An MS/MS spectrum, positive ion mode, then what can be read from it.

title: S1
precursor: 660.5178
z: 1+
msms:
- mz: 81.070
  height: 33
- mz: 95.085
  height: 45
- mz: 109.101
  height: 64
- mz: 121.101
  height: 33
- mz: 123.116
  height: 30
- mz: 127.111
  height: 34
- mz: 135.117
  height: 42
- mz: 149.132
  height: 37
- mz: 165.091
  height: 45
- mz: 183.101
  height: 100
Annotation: C40H70NO6+; most likely C40H66O6 as [M+NH4]+. No structure assigned. Elutes at 547 s.
Peaks: 183.101 C10H15O3+ | 165.091 C10H13O2+ | 149.132 C11H17+ | 135.117 C10H15+ | 127.111 C8H15O+ | 123.116 C9H15+ | 109.101 C8H13+ | 95.085 C7H11+ | 81.070 C6H9+

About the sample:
Species: Alternaria
MS platform: Q Exactive
This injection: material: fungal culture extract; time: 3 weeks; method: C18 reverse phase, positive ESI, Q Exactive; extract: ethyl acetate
Data set: Chemical and Genetic Fungal Diversity
